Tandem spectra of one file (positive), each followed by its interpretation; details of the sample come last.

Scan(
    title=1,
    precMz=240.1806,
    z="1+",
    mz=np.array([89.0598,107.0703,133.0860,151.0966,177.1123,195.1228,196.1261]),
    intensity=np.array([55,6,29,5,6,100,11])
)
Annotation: Likely 3,6,9,12-Tetraoxatetradecan-1-ol, CCOCCOCCOCCOCCO (C10H22O5, [M+NH4]+). Likely class: Organooxygen compounds. tR 37 s.
Assigned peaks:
  89.0598 C4H9O2+
  107.0703 C4H11O3+ (*OCCOCCO)
  151.0966 C6H15O4+ (*OCCOCCOCCO)
  177.1123 C8H17O4+ (C2H9NO lost)
  195.1228 C8H19O5+ (C2H7N lost)
Structure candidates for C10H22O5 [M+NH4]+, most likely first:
  3,6,9,12-Tetraoxatetradecan-1-ol, CCOCCOCCOCCOCCO 0.73
  none of these 0.27

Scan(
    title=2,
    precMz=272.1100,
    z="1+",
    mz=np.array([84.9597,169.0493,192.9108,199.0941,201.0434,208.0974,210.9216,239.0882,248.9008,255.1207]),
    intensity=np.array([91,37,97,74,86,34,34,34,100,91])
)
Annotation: Ion formula probably C10H19NNaO6+. Another ion of the same compound would help confirm this. tR 38 s.

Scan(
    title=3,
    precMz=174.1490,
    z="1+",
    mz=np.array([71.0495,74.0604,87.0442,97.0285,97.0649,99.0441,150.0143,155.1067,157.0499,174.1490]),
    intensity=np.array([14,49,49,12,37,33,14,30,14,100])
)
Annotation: [M+H]+ of C9H19NO2; best candidate, uncertain: CC1(C)CC(O)CC(C)(C)N1O. tR 40 s.
Assigned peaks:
  71.0495 C4H7O+
  74.0604 C3H8NO+
  87.0442 C4H7O2+ (C5H13N lost)
  97.0649 C6H9O+ (C3H11NO lost)
  174.1490 C9H20NO2+ precursor
Structure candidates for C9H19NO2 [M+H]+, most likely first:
  CC1(C)CC(O)CC(C)(C)N1O 0.55
  3,3,7,7-tetramethyloxazepan-5-ol, CC1(C)CC(O)CC(C)(C)ON1 0.03
  none of these 0.42

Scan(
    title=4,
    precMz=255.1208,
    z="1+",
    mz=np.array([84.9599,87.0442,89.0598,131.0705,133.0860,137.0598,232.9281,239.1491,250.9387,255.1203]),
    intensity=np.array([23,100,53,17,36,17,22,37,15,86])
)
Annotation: Likely formula C11H20O5 ([M+Na]+, ion C11H20NaO5+). This scan alone may not settle the call. tR 43 s.
Assigned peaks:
  87.0442 C4H7O2+
  89.0598 C4H9O2+
  131.0705 C6H11O3+
  133.0860 C6H13O3+
  137.0598 C8H9O2+
  255.1203 C11H20NaO5+ precursor

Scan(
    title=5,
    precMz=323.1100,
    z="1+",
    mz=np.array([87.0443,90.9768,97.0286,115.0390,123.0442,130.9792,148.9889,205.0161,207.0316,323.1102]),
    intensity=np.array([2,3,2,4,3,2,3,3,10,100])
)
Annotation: The ion is C14H20NaO7+. Another ion of the same compound would help confirm this. tR 45 s.

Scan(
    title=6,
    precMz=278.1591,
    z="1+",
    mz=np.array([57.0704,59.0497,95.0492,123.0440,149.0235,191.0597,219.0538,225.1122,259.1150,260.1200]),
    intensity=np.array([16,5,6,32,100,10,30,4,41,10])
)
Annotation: Likely formula C12H20O6 ([M+NH4]+, ion C12H24NO6+). This scan alone may not settle the call. tR 43 s.
Assigned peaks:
  57.0704 C4H9+
  59.0497 C3H7O+
  95.0492 C6H7O+
  123.0440 C7H7O2+
  149.0235 C8H5O3+
  225.1122 C12H17O4+ (2 H2O + NH3 lost)

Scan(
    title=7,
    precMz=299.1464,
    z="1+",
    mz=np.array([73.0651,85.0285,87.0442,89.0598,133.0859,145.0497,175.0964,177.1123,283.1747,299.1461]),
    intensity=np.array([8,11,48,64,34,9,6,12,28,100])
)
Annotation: Ion formula probably C13H24NaO6+. This scan alone may not settle the call. tR 38 s.
Assigned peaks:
  73.0651 C4H9O+
  85.0285 C4H5O2+
  87.0442 C4H7O2+
  89.0598 C4H9O2+
  133.0859 C6H13O3+
  145.0497 C6H9O4+
  175.0964 C8H15O4+
  177.1123 C8H17O4+
  299.1461 C13H24NaO6+ precursor

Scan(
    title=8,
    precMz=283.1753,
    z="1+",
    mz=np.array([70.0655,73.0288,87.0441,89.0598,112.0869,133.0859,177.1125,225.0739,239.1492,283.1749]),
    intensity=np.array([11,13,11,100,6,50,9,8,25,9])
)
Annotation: Low-mass fragments fit 89.0598 C4H9O2+, 73.0288 C3H5O2+, 70.0655 C4H8N+. Commonly read as 89.0598 (polyethylene glycol unit), though other structures fit. Candidate ion formulas, none certain: C13H23N4O3+, score 0.09. tR 36 s.

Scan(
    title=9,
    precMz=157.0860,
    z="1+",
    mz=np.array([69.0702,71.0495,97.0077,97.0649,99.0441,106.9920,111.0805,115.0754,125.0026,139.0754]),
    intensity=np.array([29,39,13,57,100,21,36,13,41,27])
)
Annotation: Likely formula C8H12O3 ([M+H]+, ion C8H13O3+). tR 36 s.
Assigned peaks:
  69.0702 C5H9+ (C3H4O3 lost)
  71.0495 C4H7O+ (C4H6O2 lost)
  97.0649 C6H9O+ (C2H4O2 lost)
  99.0441 C5H7O2+ (C3H6O lost)
  111.0805 C7H11O+ (CH2O2 lost)
  115.0754 C6H11O2+ (C2H2O lost)
  139.0754 C8H11O2+ (H2O lost)

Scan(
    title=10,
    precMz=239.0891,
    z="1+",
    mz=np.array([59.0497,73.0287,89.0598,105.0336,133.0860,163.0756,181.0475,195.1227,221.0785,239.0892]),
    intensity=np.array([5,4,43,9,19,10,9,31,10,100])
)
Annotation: Ion formula probably C10H16NaO5+. This scan alone may not settle the call. tR 42 s.
Assigned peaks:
  59.0497 C3H7O+
  73.0287 C3H5O2+
  89.0598 C4H9O2+
  105.0336 C7H5O+
  133.0860 C6H13O3+
  163.0756 C10H11O2+ (H5NaO3 lost)
  181.0475 C7H10NaO4+ (C3H6O lost)
  221.0785 C10H14NaO4+ (H2O lost)
  239.0892 C10H16NaO5+ precursor

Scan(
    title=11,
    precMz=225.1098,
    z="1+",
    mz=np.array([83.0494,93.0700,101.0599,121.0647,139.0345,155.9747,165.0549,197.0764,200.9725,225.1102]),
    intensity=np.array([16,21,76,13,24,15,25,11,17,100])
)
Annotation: Likely formula C10H18O4 ([M+Na]+, ion C10H18NaO4+). tR 44 s.
Assigned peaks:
  83.0494 C5H7O+
  93.0700 C7H9+
  101.0599 C5H9O2+
  121.0647 C8H9O+
  225.1102 C10H18NaO4+ precursor

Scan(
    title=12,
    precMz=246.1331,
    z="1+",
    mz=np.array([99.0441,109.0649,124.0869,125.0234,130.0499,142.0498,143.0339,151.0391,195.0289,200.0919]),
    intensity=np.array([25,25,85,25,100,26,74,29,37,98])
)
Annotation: Likely formula C11H19NO5 ([M+H]+, ion C11H20NO5+). tR 35 s.
Assigned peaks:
  99.0441 C5H7O2+
  109.0649 C7H9O+
  125.0234 C6H5O3+
  130.0499 C5H8NO3+
  142.0498 C6H8NO3+
  143.0339 C6H7O4+
  151.0391 C8H7O3+ (C3H13NO2 lost)
  200.0919 C9H14NO4+ (C2H6O lost)

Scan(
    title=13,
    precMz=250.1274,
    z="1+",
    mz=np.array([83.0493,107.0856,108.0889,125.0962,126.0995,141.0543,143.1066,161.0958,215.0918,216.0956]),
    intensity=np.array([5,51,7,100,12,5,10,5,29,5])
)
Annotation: Likely formula C10H16O6 ([M+NH4]+, ion C10H20NO6+). This scan alone may not settle the call. tR 40 s.
Assigned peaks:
  83.0493 C5H7O+
  107.0856 C8H11+
  125.0962 C8H13O+
  141.0543 C7H9O3+
  143.1066 C8H15O2+
  215.0918 C10H15O5+ (H2O + NH3 lost)

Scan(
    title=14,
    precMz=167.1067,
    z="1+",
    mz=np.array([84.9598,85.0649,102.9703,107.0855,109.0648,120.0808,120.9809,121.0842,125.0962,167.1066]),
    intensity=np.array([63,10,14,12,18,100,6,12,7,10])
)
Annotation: Losses from the precursor: C2H4O2 to 107.0855. Low-mass fragments fit 120.0808 C8H10N+, 107.0855 C8H11+. Commonly read as 120.0808 (phenylalanine immonium), though other structures fit. tR 33 s.

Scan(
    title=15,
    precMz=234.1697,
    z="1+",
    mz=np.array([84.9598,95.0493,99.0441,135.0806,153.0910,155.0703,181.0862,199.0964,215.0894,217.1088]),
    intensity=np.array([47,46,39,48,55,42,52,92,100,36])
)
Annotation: Likely formula C11H20O4 ([M+NH4]+, ion C11H24NO4+). tR 36 s.

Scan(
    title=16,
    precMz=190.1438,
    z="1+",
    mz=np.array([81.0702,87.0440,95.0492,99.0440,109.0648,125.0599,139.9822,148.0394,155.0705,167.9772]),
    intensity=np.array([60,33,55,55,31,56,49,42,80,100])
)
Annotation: Likely formula C9H16O3 ([M+NH4]+, ion C9H20NO3+). tR 40 s.

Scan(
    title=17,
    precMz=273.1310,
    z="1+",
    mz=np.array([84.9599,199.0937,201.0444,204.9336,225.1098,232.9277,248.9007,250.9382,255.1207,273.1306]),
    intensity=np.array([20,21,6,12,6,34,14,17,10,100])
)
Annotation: Losses from the precursor: H2O to 255.1207. tR 36 s.

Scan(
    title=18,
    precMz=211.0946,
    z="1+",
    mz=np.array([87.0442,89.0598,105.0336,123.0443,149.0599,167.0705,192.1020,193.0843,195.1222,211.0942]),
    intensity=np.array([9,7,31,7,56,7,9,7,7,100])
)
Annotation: The ion is C9H16NaO4+. Another ion of the same compound would help confirm this. tR 44 s.

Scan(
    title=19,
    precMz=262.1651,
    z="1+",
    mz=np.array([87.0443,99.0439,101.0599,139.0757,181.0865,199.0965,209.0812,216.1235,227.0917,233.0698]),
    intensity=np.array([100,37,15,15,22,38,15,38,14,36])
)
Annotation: Ion formula probably C12H24NO5+. tR 37 s.
Assigned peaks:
  87.0443 C4H7O2+
  99.0439 C5H7O2+
  101.0599 C5H9O2+
  139.0757 C8H11O2+
  181.0865 C10H13O3+ (C2H11NO2 lost)
  199.0965 C10H15O4+ (C2H9NO lost)
  216.1235 C10H18NO4+ (C2H6O lost)

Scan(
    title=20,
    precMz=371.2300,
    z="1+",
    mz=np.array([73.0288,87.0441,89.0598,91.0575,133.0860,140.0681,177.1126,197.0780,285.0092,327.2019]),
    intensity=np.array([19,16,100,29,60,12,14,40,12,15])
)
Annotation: [M+H]+ of C16H34O9; probably Octaethylene glycol, OCCOCCOCCOCCOCCOCCOCCOCCO or a near isomer. Likely class: Organooxygen compounds. tR 34 s.
Assigned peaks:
  73.0288 C3H5O2+
  87.0441 C4H7O2+
  89.0598 C4H9O2+
  133.0860 C6H13O3+
  177.1126 C8H17O4+
  327.2019 C14H31O8+ (C2H4O lost)
Structure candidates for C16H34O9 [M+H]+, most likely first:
  Octaethylene glycol, OCCOCCOCCOCCOCCOCCOCCOCCO 0.50
  none of these 0.50

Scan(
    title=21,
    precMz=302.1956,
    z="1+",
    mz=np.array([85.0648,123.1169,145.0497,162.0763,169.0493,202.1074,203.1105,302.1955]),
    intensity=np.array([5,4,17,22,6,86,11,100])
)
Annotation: Likely CC1(C)CC(O)CC(C)(C)N1CCOC(=O)CCC(=O)O (C15H27NO5, [M+H]+). tR 36 s.
Assigned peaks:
  85.0648 C5H9O+
  123.1169 C9H15+
  145.0497 C6H9O4+ (*CCOC(=O)CCC(=O)O)
  162.0763 C6H12NO4+
  202.1074 C9H16NO4+
  302.1955 C15H28NO5+ precursor
Structure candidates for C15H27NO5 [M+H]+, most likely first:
  CC1(C)CC(O)CC(C)(C)N1CCOC(=O)CCC(=O)O 0.72
  none of these 0.28

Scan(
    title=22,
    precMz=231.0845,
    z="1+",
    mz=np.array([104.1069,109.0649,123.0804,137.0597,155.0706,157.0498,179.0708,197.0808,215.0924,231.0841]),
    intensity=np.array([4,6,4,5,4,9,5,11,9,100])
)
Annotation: Ion formula probably C8H16NaO6+. This scan alone may not settle the call. tR 39 s.
Assigned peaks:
  109.0649 C7H9O+
  123.0804 C8H11O+
  137.0597 C8H9O2+ (H7NaO4 lost)
  155.0706 C8H11O3+ (H5NaO3 lost)
  157.0498 C7H9O4+ (CH7NaO2 lost)
  231.0841 C8H16NaO6+ precursor

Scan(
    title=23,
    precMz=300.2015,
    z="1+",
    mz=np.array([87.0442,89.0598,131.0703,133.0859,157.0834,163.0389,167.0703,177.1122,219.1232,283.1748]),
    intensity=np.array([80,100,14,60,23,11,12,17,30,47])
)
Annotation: Likely Hexaethylene glycol, OCCOCCOCCOCCOCCOCCO (C12H26O7, [M+NH4]+). Likely class: Organooxygen compounds. tR 44 s.
Assigned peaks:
  87.0442 C4H7O2+
  89.0598 C4H9O2+ (*CCOCCO)
  131.0703 C6H11O3+
  133.0859 C6H13O3+ (*CCOCCOCCO)
  219.1232 C10H19O5+ (C2H11NO2 lost)
  283.1748 C12H27O7+ (NH3 lost)
Structure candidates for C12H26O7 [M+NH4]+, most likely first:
  Hexaethylene glycol, OCCOCCOCCOCCOCCOCCO 0.79
  none of these 0.21

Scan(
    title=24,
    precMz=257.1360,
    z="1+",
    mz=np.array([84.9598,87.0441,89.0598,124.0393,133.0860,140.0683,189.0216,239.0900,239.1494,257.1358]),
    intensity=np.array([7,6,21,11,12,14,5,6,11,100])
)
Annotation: Low-mass fragments fit 89.0598 C4H9O2+, 87.0441 C4H7O2+. Commonly read as 89.0598 (polyethylene glycol unit), though other structures fit. tR 38 s.

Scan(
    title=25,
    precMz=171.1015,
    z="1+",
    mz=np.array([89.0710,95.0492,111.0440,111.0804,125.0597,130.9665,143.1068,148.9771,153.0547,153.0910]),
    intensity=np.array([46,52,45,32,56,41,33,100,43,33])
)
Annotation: Losses from the precursor: H2O to 153.0910, CO to 143.1068, C2H6O to 125.0597, C2H4O2 to 111.0804. tR 34 s.

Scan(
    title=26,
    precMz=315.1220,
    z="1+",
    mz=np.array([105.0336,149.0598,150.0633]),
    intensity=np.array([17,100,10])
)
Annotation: Likely Diethylene glycol dibenzoate, O=C(OCCOCCOC(=O)c1ccccc1)c1ccccc1 (C18H18O5, [M+H]+). tR 40 s.
Assigned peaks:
  105.0336 C7H5O+ benzoyl
  149.0598 C9H9O2+ (*CCOC(=O)c1ccccc1)
Structure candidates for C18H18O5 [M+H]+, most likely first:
  Diethylene glycol dibenzoate, O=C(OCCOCCOC(=O)c1ccccc1)c1ccccc1 0.84
  none of these 0.16

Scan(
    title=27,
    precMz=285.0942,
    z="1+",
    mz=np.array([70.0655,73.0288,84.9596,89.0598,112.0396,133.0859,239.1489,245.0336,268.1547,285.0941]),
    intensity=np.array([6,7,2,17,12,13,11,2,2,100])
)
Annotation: Low-mass fragments fit 112.0396 C5H6NO2+, 89.0598 C4H9O2+, 73.0288 C3H5O2+, 70.0655 C4H8N+. Commonly read as 89.0598 (polyethylene glycol unit), 70.0655 (proline immonium), though other structures fit. tR 35 s.

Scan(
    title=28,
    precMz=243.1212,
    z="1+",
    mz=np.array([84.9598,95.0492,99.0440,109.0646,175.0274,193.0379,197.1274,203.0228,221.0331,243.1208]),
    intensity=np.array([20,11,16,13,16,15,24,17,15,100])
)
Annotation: Unknown. tR 39 s.

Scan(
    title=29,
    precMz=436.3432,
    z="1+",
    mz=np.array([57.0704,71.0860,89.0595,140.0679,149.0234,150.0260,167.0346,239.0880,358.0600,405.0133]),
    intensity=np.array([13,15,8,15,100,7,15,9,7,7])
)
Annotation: Likely formula C26H42O4 ([M+NH4]+, ion C26H46NO4+). Likely class: Benzene and substituted derivatives. tR 42 s.
Assigned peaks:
  57.0704 C4H9+
  71.0860 C5H11+
  149.0234 C8H5O3+
  167.0346 C8H7O4+
Structure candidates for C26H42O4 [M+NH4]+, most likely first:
  Dinonyl phthalate, CCCCCCCCCOC(=O)c1ccccc1C(=O)OCCCCCCCCC 0.11
  Octyl decyl phthalate, CCCCCCCCCCOC(=O)c1ccccc1C(=O)OCCCCCCCC 0.05
  1-O-heptyl 2-O-undecyl benzene-1,2-dicarboxylate, CCCCCCCCCCCOC(=O)c1ccccc1C(=O)OCCCCCCC 0.04
  bis(2-ethylheptyl) benzene-1,2-dicarboxylate, CCCCCC(CC)COC(=O)c1ccccc1C(=O)OCC(CC)CCCCC 0.03
  none of these 0.77

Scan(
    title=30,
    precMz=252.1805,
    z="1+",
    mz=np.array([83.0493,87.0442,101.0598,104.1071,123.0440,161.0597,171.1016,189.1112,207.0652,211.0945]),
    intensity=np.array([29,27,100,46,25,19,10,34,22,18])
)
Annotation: Ion formula probably C11H26NO5+. tR 43 s.
Assigned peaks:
  83.0493 C5H7O+
  87.0442 C4H7O2+
  101.0598 C5H9O2+
  123.0440 C7H7O2+
  171.1016 C9H15O3+ (C2H11NO2 lost)
  189.1112 C9H17O4+ (C2H9NO lost)

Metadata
Acquired on: Q Exactive
Method: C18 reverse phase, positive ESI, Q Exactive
Extract: ethanol-water (9:1)
Run type: medium control
